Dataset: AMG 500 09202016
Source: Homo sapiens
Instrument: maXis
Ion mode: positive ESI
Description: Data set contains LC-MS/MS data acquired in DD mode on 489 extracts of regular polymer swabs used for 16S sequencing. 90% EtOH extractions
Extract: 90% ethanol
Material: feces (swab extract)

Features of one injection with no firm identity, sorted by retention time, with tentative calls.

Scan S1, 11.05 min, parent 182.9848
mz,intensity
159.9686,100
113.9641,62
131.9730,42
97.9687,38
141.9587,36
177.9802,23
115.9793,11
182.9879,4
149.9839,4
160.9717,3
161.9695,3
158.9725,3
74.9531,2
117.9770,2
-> Reads as inorganic or metal-containing ion.

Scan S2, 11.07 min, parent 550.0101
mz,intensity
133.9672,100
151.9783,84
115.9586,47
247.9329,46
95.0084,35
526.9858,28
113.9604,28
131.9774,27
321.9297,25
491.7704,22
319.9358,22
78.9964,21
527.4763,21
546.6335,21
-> Reads as inorganic or metal-containing ion.

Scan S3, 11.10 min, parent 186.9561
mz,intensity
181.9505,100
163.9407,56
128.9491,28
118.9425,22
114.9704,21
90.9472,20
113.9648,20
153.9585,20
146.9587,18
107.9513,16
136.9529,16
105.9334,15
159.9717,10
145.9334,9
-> Reads as inorganic or metal-containing ion.

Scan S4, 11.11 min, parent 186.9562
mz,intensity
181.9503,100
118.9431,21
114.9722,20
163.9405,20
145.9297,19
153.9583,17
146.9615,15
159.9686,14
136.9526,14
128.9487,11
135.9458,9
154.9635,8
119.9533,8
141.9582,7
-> Reads as inorganic or metal-containing ion.

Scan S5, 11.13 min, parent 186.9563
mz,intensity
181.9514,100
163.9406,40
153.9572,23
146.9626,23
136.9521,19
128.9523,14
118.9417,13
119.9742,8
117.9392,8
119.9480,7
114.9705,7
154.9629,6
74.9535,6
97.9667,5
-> Reads as inorganic or metal-containing ion.

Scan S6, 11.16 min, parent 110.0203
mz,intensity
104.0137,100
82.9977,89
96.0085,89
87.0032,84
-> Probably not a sample metabolite as such: magnesium adduct ion, MgC2H4N3O+. A better scan would help confirm this.

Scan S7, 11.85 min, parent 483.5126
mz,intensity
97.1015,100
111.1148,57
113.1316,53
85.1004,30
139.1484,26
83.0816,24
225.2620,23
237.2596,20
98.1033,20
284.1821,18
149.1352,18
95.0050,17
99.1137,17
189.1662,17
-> Tentative composition C32H67O2+. Some main peaks are unassigned, so the spectrum may be mixed.

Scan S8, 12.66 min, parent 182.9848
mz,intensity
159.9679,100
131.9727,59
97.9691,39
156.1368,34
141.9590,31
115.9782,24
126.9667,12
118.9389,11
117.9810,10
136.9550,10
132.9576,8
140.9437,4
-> Reads as inorganic or metal-containing ion.

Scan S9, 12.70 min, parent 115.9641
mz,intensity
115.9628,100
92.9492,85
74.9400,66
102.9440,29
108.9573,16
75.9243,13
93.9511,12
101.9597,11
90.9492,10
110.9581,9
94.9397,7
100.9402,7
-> Reads as inorganic or metal-containing ion.

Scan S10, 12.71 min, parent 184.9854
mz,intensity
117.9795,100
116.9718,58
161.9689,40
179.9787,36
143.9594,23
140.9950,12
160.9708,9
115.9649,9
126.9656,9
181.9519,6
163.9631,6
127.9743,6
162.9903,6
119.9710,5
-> Reads as inorganic or metal-containing ion.

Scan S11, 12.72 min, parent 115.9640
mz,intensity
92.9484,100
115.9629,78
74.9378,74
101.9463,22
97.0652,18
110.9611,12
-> Reads as inorganic or metal-containing ion.

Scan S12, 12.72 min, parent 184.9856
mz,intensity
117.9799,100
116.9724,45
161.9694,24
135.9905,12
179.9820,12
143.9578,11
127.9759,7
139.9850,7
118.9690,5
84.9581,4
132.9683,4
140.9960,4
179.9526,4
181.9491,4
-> Reads as inorganic or metal-containing ion.

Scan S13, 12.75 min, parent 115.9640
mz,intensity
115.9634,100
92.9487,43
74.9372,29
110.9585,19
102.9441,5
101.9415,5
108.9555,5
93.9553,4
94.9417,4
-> Reads as inorganic or metal-containing ion.

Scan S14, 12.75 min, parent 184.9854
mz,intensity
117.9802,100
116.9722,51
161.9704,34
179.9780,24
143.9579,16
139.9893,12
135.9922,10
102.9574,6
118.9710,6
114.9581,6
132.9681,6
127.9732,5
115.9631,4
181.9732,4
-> Reads as inorganic or metal-containing ion.

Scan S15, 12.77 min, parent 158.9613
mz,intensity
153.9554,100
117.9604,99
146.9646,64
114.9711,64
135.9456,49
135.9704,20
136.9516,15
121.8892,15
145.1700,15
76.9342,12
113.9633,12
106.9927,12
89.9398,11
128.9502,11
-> Reads as inorganic or metal-containing ion.

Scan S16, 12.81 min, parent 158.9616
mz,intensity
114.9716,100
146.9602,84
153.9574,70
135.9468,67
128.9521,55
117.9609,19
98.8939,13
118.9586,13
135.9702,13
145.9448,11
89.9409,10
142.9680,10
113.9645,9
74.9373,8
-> Reads as inorganic or metal-containing ion.

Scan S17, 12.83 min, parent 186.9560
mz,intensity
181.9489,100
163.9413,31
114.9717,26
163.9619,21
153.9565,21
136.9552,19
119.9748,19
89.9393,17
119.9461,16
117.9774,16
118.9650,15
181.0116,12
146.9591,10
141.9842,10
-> Reads as inorganic or metal-containing ion.

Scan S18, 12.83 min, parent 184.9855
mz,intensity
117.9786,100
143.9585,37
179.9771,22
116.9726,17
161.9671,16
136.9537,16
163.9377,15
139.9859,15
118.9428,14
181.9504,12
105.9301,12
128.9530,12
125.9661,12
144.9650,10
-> Reads as inorganic or metal-containing ion.

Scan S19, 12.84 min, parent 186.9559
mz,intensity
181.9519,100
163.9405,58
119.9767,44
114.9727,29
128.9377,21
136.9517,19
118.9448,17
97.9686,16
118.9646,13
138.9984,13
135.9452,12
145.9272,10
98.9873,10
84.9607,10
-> Reads as inorganic or metal-containing ion.

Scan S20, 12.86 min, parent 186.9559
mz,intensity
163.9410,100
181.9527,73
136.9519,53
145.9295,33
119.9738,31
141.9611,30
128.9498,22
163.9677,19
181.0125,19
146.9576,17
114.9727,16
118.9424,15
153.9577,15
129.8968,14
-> Reads as inorganic or metal-containing ion.

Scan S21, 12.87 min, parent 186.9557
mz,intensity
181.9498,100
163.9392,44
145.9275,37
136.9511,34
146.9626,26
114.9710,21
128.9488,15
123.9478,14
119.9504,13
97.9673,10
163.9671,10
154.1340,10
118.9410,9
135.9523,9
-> Reads as inorganic or metal-containing ion.

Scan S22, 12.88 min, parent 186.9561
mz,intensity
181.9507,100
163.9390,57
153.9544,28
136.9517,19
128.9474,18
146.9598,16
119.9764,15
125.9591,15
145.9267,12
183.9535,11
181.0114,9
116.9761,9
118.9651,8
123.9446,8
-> Reads as inorganic or metal-containing ion.

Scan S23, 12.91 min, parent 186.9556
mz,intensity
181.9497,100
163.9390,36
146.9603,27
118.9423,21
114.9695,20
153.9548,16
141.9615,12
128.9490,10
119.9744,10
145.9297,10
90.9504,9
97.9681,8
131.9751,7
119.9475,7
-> Reads as inorganic or metal-containing ion.

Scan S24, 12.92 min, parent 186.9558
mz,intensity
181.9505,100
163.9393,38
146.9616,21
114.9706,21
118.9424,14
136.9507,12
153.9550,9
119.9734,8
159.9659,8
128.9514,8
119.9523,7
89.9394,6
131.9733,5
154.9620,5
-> Reads as inorganic or metal-containing ion.

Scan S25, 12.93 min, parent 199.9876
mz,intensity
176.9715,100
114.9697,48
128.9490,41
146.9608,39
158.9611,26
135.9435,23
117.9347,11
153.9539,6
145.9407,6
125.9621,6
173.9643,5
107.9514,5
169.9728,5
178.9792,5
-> Reads as inorganic or metal-containing ion.

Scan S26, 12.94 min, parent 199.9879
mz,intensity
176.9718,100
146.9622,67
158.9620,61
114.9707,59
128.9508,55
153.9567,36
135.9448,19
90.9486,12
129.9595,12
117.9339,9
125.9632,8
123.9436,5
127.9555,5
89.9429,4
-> Reads as inorganic or metal-containing ion.

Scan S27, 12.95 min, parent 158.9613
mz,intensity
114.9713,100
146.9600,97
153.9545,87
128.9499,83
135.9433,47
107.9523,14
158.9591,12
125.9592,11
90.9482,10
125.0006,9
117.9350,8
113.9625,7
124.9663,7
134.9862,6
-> Reads as inorganic or metal-containing ion.

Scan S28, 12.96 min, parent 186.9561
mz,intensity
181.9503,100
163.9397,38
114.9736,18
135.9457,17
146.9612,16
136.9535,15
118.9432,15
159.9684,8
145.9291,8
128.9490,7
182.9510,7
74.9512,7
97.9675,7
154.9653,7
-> Reads as inorganic or metal-containing ion.

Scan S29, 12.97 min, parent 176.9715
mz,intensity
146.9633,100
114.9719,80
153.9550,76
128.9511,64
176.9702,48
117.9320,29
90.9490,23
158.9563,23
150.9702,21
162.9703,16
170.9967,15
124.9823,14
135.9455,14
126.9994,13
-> Reads as inorganic or metal-containing ion.
